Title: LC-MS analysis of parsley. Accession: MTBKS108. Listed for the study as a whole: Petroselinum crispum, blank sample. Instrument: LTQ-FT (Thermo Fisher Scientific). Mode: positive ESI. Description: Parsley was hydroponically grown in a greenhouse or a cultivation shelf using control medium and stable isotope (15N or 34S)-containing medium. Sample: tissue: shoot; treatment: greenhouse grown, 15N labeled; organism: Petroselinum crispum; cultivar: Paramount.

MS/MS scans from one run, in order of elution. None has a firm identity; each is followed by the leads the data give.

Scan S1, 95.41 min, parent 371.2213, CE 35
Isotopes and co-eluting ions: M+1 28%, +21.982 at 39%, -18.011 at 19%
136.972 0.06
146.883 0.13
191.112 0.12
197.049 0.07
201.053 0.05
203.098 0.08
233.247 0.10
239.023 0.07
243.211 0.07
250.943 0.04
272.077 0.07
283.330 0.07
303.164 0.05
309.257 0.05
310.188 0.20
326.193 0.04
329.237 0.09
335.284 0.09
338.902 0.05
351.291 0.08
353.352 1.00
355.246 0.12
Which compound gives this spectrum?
Tentative composition C23H31O4+. A better scan would help confirm this. Some main peaks are unassigned, so the spectrum may be mixed.

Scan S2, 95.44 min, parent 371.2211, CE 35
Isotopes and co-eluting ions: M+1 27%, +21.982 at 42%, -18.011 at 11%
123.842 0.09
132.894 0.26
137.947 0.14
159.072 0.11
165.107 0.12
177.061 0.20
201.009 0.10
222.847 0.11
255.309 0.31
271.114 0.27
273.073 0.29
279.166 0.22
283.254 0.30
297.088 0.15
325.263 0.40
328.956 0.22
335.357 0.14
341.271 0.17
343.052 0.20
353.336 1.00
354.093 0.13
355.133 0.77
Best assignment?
Tentative composition C23H31O4+. A better scan would help confirm this. Some main peaks are unassigned, so the spectrum may be mixed.

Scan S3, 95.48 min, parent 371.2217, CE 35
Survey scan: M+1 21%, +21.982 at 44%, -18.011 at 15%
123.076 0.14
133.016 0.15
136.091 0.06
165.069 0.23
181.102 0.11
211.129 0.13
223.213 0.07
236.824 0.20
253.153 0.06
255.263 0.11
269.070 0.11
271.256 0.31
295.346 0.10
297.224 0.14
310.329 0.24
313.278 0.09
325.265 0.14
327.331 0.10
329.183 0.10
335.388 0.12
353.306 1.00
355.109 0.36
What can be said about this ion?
Tentative composition C23H31O4+. A better scan would help confirm this. Some main peaks are unassigned, so the spectrum may be mixed.

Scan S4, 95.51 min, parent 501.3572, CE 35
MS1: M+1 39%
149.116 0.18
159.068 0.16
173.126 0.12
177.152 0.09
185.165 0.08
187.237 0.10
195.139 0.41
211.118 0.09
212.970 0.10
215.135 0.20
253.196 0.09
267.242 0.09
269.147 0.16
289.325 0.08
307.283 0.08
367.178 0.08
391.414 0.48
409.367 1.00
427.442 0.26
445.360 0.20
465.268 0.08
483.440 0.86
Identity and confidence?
Tentative composition C31H49O5+. Some main peaks are unassigned, so the spectrum may be mixed.

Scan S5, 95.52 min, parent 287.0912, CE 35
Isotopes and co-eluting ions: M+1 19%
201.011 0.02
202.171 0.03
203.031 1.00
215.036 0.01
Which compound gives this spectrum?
Tentative composition C16H15O5+. A better scan would help confirm this. Some main peaks are unassigned, so the spectrum may be mixed.

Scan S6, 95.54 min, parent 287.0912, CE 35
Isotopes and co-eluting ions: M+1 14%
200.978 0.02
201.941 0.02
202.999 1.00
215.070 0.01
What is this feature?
Tentative composition C16H15O5+. A better scan would help confirm this.

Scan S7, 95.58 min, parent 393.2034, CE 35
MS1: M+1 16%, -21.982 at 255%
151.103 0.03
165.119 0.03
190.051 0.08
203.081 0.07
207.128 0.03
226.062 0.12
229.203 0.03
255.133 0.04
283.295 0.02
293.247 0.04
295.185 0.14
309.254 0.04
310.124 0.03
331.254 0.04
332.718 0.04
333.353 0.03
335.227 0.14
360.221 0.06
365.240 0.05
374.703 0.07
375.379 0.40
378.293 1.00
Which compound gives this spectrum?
Tentative composition C23H30NaO4+. This ion alone may not settle the call. Some main peaks are unassigned, so the spectrum may be mixed.

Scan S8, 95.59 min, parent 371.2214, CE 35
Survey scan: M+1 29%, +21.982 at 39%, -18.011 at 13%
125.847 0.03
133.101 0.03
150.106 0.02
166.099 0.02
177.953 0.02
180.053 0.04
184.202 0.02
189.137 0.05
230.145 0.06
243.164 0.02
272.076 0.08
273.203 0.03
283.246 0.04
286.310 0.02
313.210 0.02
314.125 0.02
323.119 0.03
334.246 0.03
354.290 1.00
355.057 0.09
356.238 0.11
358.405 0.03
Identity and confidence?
Tentative composition C23H31O4+. A better scan would help confirm this. Some main peaks are unassigned, so the spectrum may be mixed.

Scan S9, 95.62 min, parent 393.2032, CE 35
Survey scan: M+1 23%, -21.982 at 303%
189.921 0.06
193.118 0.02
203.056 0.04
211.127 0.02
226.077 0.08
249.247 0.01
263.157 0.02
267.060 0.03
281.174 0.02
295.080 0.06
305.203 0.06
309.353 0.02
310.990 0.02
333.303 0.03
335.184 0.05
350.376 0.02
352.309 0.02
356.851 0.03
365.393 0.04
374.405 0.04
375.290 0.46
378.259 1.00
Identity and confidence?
Tentative composition C23H30NaO4+. This ion alone may not settle the call. Some main peaks are unassigned, so the spectrum may be mixed.

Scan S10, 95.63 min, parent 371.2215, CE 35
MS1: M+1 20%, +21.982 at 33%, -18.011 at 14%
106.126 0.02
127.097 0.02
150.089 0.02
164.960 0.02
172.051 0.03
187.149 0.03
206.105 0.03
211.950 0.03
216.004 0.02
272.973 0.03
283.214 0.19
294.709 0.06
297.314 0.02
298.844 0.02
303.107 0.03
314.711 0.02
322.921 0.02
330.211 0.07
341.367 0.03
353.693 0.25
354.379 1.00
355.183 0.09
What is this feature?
Tentative composition C23H31O4+. A better scan would help confirm this. Some main peaks are unassigned, so the spectrum may be mixed.

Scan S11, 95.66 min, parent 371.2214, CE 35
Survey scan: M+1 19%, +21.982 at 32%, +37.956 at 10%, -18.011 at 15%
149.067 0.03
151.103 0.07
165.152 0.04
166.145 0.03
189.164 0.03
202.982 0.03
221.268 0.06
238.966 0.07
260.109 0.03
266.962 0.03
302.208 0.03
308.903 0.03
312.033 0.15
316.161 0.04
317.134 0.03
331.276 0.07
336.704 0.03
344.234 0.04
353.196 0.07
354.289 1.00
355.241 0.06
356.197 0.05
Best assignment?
Tentative composition C23H31O4+. A better scan would help confirm this. Some main peaks are unassigned, so the spectrum may be mixed.

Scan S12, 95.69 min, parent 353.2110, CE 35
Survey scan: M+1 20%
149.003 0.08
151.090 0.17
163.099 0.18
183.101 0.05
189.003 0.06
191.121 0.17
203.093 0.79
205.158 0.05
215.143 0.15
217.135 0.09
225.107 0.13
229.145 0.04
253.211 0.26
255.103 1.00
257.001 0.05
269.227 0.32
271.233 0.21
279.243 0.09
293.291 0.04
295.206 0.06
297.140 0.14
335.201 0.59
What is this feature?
Neutral losses: H2O to 335.201. Formula: undetermined. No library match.

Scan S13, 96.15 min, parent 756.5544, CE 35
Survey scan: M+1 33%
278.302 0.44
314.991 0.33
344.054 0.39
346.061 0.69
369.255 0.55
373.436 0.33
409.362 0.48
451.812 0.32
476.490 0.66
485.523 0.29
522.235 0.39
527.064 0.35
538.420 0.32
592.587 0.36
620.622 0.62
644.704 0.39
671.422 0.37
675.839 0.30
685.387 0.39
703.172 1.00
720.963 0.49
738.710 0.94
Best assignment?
Tentative composition C42H79NO8P+. Some main peaks are unassigned, so the spectrum may be mixed.

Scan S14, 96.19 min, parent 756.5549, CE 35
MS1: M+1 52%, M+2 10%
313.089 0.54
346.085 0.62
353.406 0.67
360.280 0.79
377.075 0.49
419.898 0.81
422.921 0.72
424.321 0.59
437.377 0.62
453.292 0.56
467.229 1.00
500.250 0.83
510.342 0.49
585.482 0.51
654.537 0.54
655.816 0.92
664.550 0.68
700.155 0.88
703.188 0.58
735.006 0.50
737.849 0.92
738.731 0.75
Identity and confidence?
Tentative composition C42H79NO8P+. A better scan would help confirm this. Some main peaks are unassigned, so the spectrum may be mixed.

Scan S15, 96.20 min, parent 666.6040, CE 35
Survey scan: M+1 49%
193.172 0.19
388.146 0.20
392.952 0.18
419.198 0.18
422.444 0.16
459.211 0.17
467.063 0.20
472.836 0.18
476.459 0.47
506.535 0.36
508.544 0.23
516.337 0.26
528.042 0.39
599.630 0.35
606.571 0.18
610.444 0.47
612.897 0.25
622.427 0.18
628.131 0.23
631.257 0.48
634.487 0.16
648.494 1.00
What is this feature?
Tentative composition C41H80NO5+. A better scan would help confirm this. Some main peaks are unassigned, so the spectrum may be mixed.

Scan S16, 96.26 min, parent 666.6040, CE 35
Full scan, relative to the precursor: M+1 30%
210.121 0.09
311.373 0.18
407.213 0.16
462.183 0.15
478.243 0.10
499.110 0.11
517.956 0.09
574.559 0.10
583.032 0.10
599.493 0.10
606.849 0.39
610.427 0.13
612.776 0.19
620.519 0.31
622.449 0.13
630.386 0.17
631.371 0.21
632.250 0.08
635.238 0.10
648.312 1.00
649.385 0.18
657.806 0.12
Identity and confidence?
Tentative composition C41H80NO5+. A better scan would help confirm this. Some main peaks are unassigned, so the spectrum may be mixed.

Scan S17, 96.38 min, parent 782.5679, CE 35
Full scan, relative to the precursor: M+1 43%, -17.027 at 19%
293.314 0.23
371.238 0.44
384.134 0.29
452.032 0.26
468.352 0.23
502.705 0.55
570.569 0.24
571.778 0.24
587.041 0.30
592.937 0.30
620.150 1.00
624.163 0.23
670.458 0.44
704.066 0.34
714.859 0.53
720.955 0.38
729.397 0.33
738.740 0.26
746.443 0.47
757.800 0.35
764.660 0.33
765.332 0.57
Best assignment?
Tentative composition C44H81NO8P+. Some main peaks are unassigned, so the spectrum may be mixed.

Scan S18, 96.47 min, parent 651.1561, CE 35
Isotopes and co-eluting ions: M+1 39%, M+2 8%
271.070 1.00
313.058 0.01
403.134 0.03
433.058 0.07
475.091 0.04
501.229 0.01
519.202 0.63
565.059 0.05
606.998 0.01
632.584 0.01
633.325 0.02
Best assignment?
Formula candidates: C21H37N2O17P2+ 0.18. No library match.

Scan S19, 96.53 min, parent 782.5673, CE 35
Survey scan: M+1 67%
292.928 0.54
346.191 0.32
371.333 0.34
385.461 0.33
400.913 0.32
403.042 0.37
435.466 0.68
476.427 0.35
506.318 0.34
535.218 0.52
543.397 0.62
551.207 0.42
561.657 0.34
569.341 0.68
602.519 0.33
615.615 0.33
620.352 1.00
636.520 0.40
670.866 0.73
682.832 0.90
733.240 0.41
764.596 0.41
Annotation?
Tentative composition C44H81NO8P+. A better scan would help confirm this. Some main peaks are unassigned, so the spectrum may be mixed.

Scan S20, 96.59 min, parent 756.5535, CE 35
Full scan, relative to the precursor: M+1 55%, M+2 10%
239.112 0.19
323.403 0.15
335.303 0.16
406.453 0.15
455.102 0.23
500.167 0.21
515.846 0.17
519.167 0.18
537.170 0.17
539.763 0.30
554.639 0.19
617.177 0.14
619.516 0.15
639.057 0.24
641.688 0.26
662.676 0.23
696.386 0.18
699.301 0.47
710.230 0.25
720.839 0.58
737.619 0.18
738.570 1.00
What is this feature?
Tentative composition C42H79NO8P+. Some main peaks are unassigned, so the spectrum may be mixed.

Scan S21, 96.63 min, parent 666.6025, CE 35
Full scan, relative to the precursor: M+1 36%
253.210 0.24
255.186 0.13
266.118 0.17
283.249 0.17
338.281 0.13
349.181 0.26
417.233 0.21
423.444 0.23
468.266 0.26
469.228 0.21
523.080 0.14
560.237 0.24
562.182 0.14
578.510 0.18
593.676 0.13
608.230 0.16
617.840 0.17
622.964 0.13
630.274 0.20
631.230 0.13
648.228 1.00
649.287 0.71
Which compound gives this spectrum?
Tentative composition C41H80NO5+. A better scan would help confirm this. Some main peaks are unassigned, so the spectrum may be mixed.

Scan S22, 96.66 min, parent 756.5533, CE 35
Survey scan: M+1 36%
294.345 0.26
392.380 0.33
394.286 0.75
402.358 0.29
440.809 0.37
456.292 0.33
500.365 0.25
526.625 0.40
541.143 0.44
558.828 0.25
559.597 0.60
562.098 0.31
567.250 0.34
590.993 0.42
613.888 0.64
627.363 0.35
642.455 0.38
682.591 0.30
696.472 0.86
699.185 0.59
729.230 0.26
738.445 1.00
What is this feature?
Tentative composition C42H79NO8P+. Some main peaks are unassigned, so the spectrum may be mixed.
